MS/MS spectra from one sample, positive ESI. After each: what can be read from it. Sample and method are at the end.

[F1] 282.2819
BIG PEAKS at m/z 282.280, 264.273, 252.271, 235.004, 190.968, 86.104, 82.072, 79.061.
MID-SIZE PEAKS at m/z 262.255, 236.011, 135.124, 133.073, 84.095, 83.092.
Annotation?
Losses from the precursor: H2O to 264.273, CH2O to 252.271. Elutes at 3.2 min.

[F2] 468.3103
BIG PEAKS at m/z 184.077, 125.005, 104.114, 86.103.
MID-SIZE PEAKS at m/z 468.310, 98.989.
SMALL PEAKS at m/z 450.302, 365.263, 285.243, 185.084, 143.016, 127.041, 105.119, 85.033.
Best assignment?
Best ion formula, uncertain: C22H47NO7P+. Some main peaks are unassigned, so the spectrum may be mixed. Elutes at 3.3 min.

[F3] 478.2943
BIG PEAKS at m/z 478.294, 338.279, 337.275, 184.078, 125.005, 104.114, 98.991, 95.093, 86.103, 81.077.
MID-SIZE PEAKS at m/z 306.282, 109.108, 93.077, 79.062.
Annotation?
Best ion formula, uncertain: C23H45NO7P+. Elutes at 3.4 min.

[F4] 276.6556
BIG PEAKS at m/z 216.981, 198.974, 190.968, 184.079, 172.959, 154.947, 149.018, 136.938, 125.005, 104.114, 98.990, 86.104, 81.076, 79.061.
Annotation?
Likely inorganic or metal-containing ion. A better scan would help confirm this. Estimated probability 0.78. Elutes at 3.5 min.

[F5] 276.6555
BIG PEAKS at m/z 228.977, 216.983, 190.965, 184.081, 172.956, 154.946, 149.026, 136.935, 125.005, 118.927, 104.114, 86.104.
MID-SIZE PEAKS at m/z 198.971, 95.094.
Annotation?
Likely inorganic or metal-containing ion. A better scan would help confirm this. Estimated probability 0.78. Elutes at 3.5 min.

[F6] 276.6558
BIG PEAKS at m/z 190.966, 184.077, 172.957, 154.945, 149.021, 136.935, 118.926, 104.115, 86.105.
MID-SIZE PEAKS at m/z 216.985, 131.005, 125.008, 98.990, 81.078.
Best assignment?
Likely inorganic or metal-containing ion. Estimated probability 0.80. Elutes at 3.5 min.

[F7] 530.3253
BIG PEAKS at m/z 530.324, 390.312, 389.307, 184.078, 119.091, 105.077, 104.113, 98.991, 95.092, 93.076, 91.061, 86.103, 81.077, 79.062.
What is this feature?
Ion formula C27H49NO7P+; adduct and structure open. A better scan would help confirm this. Elutes at 3.6 min.

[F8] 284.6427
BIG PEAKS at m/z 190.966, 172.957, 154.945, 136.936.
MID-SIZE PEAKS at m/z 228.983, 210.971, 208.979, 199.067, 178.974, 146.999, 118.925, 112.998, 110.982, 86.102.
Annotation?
Likely inorganic or metal-containing ion. Estimated probability 0.80. Elutes at 3.6 min.

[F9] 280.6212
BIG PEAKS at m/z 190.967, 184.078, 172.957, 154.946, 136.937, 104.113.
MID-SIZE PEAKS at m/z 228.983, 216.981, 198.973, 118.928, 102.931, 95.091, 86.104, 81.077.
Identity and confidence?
Likely inorganic or metal-containing ion. Estimated probability 0.80. Elutes at 3.7 min.

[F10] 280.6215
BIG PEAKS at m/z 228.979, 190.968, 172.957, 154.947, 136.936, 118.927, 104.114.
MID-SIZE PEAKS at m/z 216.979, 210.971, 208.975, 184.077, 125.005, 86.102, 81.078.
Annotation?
Likely inorganic or metal-containing ion. Estimated probability 0.80. Elutes at 3.7 min.

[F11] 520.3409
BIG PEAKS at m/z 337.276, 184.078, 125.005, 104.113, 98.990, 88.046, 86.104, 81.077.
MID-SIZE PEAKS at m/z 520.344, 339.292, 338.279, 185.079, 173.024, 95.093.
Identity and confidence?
Tentatively the lipid LPC 18:2 (C26H50NO7P, [M+H]+). Some main peaks are unassigned, so the spectrum may be mixed. Elutes at 3.8 min.

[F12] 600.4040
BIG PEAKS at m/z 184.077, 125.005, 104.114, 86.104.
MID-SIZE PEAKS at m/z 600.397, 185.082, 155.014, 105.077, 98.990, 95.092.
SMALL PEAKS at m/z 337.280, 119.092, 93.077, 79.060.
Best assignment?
Likely formula C32H58NO7P ([M+H]+, ion C32H59NO7P+). Some main peaks are unassigned, so the spectrum may be mixed. Elutes at 3.8 min.

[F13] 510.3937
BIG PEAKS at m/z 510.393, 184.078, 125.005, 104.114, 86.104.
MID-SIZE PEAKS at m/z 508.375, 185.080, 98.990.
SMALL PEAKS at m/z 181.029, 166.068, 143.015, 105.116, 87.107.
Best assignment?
Ion formula C26H57NO6P+; adduct and structure open. Some main peaks are unassigned, so the spectrum may be mixed. Elutes at 3.8 min.

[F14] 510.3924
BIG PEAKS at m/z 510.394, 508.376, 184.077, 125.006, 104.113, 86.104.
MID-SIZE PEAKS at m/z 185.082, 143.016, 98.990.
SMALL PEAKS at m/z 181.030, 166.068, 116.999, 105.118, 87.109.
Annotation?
Ion formula C26H57NO6P+; adduct and structure open. Some main peaks are unassigned, so the spectrum may be mixed. Elutes at 3.8 min.

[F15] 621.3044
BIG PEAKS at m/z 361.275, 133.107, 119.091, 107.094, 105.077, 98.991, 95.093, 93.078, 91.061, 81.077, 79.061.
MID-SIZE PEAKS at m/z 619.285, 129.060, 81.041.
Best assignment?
Best ion formula, uncertain: C29H50O12P+. This spectrum alone may not be enough to confirm it. Some main peaks are unassigned, so the spectrum may be mixed. Elutes at 3.8 min.

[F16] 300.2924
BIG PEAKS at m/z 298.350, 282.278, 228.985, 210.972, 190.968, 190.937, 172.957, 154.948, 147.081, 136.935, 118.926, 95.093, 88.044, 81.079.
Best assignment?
No confident match or formula. Elutes at 3.9 min.

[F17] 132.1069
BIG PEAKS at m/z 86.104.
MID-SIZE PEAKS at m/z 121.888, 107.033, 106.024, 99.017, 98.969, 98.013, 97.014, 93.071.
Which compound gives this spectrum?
No confident match or formula. Elutes at 3.9 min.

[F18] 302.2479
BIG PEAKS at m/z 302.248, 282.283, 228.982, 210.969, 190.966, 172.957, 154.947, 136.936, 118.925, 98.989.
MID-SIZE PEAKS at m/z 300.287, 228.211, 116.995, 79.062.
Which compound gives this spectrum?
Best ion formula, uncertain: C20H32NO+. A better scan would help confirm this. Some main peaks are unassigned, so the spectrum may be mixed. Elutes at 3.9 min.

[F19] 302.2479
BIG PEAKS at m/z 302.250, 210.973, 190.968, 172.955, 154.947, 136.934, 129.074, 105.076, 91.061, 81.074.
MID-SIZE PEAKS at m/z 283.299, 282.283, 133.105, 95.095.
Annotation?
Best ion formula, uncertain: C20H32NO+. A better scan would help confirm this. Some main peaks are unassigned, so the spectrum may be mixed. Elutes at 4.0 min.

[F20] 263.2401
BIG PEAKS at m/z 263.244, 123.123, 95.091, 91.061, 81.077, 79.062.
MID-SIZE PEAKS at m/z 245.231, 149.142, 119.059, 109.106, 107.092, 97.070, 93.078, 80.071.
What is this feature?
Losses from the precursor: H2O to 245.231. Elutes at 4.0 min.

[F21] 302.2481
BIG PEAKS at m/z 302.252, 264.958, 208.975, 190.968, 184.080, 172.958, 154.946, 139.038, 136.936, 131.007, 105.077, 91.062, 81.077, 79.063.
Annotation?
Best ion formula, uncertain: C20H32NO+. A better scan would help confirm this. Some main peaks are unassigned, so the spectrum may be mixed. Elutes at 4.0 min.

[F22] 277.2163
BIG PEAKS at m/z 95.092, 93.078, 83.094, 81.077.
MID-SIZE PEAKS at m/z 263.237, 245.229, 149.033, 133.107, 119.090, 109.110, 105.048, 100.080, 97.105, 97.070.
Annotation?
Best ion formula, uncertain: C18H29O2+. Some main peaks are unassigned, so the spectrum may be mixed. Elutes at 4.1 min.

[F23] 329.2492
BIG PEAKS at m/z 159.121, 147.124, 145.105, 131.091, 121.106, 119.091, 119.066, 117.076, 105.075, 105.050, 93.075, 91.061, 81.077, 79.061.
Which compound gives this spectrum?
Small ions: 147.124 C5H15N4O+. Elutes at 4.1 min.

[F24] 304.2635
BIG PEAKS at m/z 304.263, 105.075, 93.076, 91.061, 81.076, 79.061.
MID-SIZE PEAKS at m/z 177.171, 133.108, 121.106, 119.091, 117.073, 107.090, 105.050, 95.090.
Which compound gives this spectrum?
Best ion formula, uncertain: C20H34NO+. A better scan would help confirm this. Some main peaks are unassigned, so the spectrum may be mixed. Elutes at 4.1 min.

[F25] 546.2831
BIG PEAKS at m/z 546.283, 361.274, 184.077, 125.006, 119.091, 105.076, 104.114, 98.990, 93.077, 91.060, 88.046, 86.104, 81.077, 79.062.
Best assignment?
Best ion formula, uncertain: C24H46NNaO9P+. This ion alone may not settle the call. Elutes at 4.2 min.

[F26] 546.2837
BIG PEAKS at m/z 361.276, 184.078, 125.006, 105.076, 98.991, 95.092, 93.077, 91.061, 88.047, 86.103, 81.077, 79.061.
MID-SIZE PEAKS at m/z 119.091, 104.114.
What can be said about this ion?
Best ion formula, uncertain: C24H46NNaO9P+. This ion alone may not settle the call. Some main peaks are unassigned, so the spectrum may be mixed. Elutes at 4.2 min.

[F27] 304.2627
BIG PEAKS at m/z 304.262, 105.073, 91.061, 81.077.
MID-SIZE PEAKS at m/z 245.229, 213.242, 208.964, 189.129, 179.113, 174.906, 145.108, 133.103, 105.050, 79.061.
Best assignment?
Small ions: 133.103 C10H13+. Elutes at 4.3 min.

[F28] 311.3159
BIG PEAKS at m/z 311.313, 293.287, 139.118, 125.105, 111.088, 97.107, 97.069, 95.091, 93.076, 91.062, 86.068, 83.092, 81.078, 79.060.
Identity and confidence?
Unassigned. Elutes at 4.3 min.

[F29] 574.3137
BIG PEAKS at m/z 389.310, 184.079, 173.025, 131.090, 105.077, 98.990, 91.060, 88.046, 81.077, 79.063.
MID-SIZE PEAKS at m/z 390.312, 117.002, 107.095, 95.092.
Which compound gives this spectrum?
Best ion formula, uncertain: C28H49NO9P+. Some main peaks are unassigned, so the spectrum may be mixed. Elutes at 4.5 min.

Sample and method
Species: Mus musculus
Acquired on: impact
Treatment: Leishmania major infection
Time: 8 weeks post-infection
Material: ear tissue, lesion site or matched center
Extract: aqueous (50% methanol)
Project: Leishmania major ear infection Apr 2017
MassIVE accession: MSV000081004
